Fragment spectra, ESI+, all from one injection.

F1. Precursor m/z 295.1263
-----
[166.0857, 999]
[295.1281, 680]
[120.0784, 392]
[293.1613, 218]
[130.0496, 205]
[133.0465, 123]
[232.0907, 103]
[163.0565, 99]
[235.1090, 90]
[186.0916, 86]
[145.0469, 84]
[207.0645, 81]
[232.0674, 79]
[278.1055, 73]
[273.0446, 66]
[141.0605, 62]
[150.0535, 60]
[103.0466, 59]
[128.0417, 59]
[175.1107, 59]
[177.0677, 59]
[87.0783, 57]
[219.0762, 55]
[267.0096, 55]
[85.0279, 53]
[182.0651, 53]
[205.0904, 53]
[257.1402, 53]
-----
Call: [M+H]+ of C14H18N2O5; best candidate, uncertain: Glutamylphenylalanine, NC(CCC(=O)NC(Cc1ccccc1)C(=O)O)C(=O)O. Likely class: Carboxylic acids and derivatives. Retention 1.5 min.
Peak assignments: 85.0279 = C4H5O2+ | 130.0496 = C5H8NO3+ | 150.0535 = C8H8NO2+ | 166.0857 = C9H12NO2+ | 175.1107 = C12H15O+ | 186.0916 = C12H12NO+ | 207.0645 = C11H11O4+ (C3H8N2O lost) | 219.0762 = C11H11N2O3+ (C3H8O2 lost) | 295.1281 = C14H19N2O5+ (precursor)
Chance of each structure for C14H18N2O5 [M+H]+: Glutamylphenylalanine, NC(CCC(=O)NC(Cc1ccccc1)C(=O)O)C(=O)O, p=0.61 | other, p=0.39

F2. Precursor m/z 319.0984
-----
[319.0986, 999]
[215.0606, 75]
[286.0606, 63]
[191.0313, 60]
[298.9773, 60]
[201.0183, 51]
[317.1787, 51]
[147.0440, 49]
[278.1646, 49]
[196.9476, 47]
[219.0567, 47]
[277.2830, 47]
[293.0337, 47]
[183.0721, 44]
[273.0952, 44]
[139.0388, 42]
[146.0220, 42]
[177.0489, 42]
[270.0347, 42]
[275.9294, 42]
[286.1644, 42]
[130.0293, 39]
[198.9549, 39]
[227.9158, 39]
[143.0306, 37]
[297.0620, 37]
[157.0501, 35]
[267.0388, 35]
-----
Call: Ion formula probably C11H20NaO9+. The call may need more than this one scan. Retention 0.9 min.

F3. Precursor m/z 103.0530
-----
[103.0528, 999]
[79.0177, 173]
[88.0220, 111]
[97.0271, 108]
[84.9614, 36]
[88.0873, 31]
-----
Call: Unknown. Retention 0.8 min.

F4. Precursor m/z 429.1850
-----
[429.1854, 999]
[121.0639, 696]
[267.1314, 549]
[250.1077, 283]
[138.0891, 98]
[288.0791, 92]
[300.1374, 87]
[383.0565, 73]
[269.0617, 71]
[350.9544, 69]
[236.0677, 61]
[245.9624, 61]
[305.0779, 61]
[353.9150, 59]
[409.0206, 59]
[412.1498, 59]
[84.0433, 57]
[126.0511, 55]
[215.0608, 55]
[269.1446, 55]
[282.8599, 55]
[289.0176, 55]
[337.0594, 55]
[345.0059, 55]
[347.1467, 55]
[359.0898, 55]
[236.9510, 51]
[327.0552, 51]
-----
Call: Ion C19H29N2O9+, likely [M+H]+ of C19H28N2O9; structure open. A better scan would help confirm this. Retention 1.0 min.
Peak assignments: 84.0433 = C4H6NO+ | 121.0639 = C8H9O+ | 138.0891 = C8H12NO+ | 267.1314 = C13H19N2O4+ | 429.1854 = C19H29N2O9+ (precursor)
Chance of each structure for C19H28N2O9 [M+H]+: NC(CCC(=O)NCCc1ccc(OC2OC(CO)C(O)C(O)C2O)cc1)C(=O)O (in silico), p=0.15 | NC(=O)CCC(NCCc1ccc(OC2OC(CO)C(O)C(O)C2O)cc1)C(=O)O (in silico), p=0.03 | other, p=0.82

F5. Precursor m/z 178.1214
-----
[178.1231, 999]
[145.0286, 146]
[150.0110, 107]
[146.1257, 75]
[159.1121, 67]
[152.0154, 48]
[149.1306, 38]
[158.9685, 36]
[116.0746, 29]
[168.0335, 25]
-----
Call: Ion formula C11H16NO+; adduct and structure open. A better scan would help confirm this. Retention 1.4 min.

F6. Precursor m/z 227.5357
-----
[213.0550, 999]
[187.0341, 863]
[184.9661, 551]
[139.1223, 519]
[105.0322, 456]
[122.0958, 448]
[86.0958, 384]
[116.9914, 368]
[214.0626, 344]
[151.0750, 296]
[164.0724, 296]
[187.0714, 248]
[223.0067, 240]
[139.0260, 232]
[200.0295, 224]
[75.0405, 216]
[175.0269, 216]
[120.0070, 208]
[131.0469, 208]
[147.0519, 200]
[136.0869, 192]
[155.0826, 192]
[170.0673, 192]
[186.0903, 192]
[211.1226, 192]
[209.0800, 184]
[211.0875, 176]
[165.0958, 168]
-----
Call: Unassigned. Retention 1.4 min.

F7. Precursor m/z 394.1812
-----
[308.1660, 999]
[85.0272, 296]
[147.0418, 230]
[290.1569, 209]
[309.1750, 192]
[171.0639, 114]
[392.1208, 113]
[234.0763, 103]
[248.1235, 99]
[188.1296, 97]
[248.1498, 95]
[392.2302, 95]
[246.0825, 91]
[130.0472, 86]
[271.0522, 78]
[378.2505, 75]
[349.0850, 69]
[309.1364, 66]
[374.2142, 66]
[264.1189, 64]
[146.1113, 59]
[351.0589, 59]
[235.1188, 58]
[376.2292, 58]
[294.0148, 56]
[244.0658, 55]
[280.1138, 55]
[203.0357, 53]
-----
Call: Ranked ion formulas (unconfirmed): C17H33NO5PS+ (score 0.11, explains 73%). Retention 1.2 min.

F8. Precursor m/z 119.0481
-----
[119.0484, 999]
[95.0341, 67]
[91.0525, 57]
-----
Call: Ion formula C8H7O+; adduct and structure open. A better scan would help confirm this. Retention 1.4 min.

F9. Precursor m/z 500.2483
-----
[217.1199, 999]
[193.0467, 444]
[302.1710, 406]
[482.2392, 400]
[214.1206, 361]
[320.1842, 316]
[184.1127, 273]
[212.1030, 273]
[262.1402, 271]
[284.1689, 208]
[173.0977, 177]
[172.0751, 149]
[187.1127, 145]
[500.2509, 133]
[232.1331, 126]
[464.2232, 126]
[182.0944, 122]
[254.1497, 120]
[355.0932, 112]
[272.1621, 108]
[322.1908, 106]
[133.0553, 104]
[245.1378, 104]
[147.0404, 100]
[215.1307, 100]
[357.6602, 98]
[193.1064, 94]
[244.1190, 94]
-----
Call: Ion C24H38NO10+, likely [M+H]+ of C24H37NO10; structure open. A better scan would help confirm this. Retention 1.9 min.
Peak assignments: 172.0751 = C11H10NO+ | 182.0944 = C13H12N+ | 193.0467 = C10H9O4+ | 193.1064 = C8H17O5+ | 214.1206 = C14H16NO+ | 217.1199 = C14H17O2+ | 232.1331 = C14H18NO2+ | 245.1378 = C12H21O5+ | 262.1402 = C15H20NO3+ | 272.1621 = C17H22NO2+ | 284.1689 = C11H26NO7+ | 302.1710 = C18H24NO3+ | 320.1842 = C18H26NO4+ | 464.2232 = C24H34NO8+ (2 H2O lost) | 482.2392 = C24H36NO9+ (H2O lost) | 500.2509 = C24H38NO10+ (precursor)

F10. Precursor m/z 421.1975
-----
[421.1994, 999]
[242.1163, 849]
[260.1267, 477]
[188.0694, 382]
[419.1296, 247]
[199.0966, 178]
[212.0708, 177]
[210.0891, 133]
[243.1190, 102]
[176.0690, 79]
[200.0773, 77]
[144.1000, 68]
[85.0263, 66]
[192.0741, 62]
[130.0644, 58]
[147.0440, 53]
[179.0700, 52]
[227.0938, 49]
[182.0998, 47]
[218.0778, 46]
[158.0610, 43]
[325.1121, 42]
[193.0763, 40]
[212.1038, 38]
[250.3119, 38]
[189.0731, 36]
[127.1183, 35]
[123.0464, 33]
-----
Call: Fragments with one fitting formula: 130.0644 C9H8N+. Ranked ion formulas (unconfirmed): C21H29N2O7+ (score 0.15, explains 87%). Retention 1.9 min.

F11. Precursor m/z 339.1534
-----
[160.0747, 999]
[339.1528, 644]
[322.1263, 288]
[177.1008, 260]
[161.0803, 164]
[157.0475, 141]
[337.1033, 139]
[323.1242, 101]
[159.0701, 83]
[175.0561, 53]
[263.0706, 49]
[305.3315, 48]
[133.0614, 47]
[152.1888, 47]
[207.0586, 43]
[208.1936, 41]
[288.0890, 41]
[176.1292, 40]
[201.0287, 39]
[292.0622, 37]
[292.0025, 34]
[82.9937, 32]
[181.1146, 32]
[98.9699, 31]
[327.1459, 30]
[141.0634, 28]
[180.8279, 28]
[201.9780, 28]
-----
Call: Ion C16H23N2O6+, likely [M+H]+ of C16H22N2O6; structure open. A better scan would help confirm this. Retention 0.5 min.
Peak assignments: 157.0475 = C7H9O4+ | 160.0747 = C10H10NO+ | 177.1008 = C10H13N2O+ | 207.0586 = C6H11N2O6+ | 322.1263 = C16H20NO6+ (NH3 lost) | 323.1242 = C15H19N2O6+ (CH4 lost) | 339.1528 = C16H23N2O6+ (precursor)
Chance of each structure for C16H22N2O6 [M+H]+: NCCc1c[nH]c2ccc(OC3OC(CO)C(O)C(O)C3O)cc12 (in silico), p=0.08 | NCCc1cn(C2CC(O)C(O)C(O)(CO)O2)c2ccc(O)cc12, p=0.03 | other, p=0.89

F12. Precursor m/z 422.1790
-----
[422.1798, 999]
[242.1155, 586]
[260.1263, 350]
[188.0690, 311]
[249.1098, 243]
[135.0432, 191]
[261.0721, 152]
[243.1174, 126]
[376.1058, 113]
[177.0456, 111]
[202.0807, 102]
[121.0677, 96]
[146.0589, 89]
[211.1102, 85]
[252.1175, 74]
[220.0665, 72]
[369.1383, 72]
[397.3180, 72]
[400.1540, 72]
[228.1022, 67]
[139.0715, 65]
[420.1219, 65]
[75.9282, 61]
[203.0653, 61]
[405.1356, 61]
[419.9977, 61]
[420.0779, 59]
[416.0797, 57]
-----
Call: Ion C21H28NO8+, likely [M+H]+ of C21H27NO8; structure open. Likely class: Quinolines and derivatives. A better scan would help confirm this. Retention 2.6 min.
Peak assignments: 135.0432 = C8H7O2+ | 146.0589 = C9H8NO+ | 188.0690 = C11H10NO2+ | 211.1102 = C15H15O+ | 228.1022 = C14H14NO2+ | 242.1155 = C15H16NO2+ | 249.1098 = C14H17O4+ | 260.1263 = C15H18NO3+ | 261.0721 = C14H13O5+ | 422.1798 = C21H28NO8+ (precursor)

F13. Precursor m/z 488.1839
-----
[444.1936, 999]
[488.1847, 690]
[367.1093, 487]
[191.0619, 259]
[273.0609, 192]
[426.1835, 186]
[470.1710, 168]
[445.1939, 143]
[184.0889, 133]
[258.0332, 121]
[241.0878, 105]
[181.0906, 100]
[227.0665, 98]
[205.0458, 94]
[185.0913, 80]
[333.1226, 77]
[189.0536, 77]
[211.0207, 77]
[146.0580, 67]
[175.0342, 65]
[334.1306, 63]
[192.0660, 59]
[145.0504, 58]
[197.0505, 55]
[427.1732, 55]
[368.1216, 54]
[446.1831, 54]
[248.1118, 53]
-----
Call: Precursor loses H2O to 470.1710, CO2 to 444.1936. Ranked ion formulas (unconfirmed): C24H30N3O6S+ (score 0.14, explains 95%). Retention 2.1 min.

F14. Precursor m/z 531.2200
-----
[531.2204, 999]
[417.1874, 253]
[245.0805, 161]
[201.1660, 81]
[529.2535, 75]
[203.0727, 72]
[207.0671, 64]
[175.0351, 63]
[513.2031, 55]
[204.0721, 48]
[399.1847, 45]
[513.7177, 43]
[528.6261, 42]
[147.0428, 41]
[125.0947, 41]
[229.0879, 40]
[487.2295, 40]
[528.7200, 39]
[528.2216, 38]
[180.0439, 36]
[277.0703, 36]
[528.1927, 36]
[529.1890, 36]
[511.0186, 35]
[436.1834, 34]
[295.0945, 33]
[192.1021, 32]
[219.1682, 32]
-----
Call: Ion formula probably C26H36NaO10+. Retention 2.8 min.

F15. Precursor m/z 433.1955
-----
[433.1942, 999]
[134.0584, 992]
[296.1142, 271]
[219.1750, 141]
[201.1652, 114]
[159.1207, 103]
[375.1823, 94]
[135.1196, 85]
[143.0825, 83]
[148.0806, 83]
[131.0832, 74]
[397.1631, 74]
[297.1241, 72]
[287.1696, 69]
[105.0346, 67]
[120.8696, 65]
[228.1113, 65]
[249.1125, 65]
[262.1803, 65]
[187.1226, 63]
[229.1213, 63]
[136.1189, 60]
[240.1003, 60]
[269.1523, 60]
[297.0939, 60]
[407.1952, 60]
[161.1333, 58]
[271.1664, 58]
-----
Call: Ion C22H29N2O7+, likely [M+H]+ of C22H28N2O7; structure open. Likely class: Benzene and substituted derivatives. A better scan would help confirm this. Retention 2.6 min.
Peak assignments: 131.0832 = C10H11+ | 134.0584 = C8H8NO+ | 187.1226 = C12H15N2+ | 229.1213 = C15H17O2+ | 240.1003 = C15H14NO2+ | 262.1803 = C16H24NO2+ | 269.1523 = C18H21O2+ | 271.1664 = C18H23O2+ | 297.0939 = C14H17O7+ | 433.1942 = C22H29N2O7+ (precursor)
Chance of each structure for C22H28N2O7 [M+H]+: CNc1ccccc1C(=O)OCC1OC(Oc2ccc(CCN)cc2)C(O)C(O)C1O (in silico), p=0.17 | other, p=0.83

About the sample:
Source: Citrus sinensis
Acquired on: maXis 4G
Preparation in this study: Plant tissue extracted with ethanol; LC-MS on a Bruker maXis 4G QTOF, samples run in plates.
This injection: material: Leaf; genotype: rootstock: Swingle; hlb disease rating: 3; strain: Valencia
Dataset: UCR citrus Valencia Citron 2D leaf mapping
